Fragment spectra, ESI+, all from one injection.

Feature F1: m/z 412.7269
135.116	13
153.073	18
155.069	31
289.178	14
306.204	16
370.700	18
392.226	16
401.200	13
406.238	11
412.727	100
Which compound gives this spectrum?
By mass alone: 135.116 C10H15+. Retention time: 7.0 min.

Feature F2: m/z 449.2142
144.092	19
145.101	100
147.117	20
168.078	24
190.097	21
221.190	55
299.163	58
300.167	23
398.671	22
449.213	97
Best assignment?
By mass alone: 147.117 C11H15+, 145.101 C11H13+. Retention time: 7.1 min.

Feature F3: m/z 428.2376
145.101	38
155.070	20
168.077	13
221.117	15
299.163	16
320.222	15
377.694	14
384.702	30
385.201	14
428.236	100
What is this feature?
By mass alone: 145.101 C11H13+. Retention time: 7.0 min.

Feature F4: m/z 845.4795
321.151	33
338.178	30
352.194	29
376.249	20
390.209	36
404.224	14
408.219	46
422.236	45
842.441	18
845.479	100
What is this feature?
No annotation. Retention time: 7.1 min.

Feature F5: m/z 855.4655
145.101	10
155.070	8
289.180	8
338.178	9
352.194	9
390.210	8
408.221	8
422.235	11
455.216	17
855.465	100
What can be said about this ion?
By mass alone: 145.101 C11H13+. Retention time: 6.9 min.

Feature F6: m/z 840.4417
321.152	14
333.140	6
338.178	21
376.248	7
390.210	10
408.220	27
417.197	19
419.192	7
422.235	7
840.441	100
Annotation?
Not annotated. Retention time: 7.0 min.

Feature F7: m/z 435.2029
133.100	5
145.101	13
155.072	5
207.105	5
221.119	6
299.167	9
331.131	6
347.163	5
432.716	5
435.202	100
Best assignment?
By mass alone: 145.101 C11H13+. Retention time: 7.0 min.

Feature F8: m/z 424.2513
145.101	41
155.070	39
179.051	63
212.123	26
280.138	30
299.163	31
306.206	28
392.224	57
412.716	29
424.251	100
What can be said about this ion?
Losses from the precursor: CH4O to 392.224. By mass alone: 145.101 C11H13+. Retention time: 7.0 min.

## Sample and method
Sample origin: Cyanobacteria
Mass spectrometer: maXis
Title: Cyanobacteria Plate 32 33 34
Tags: cyanobacterial extracts
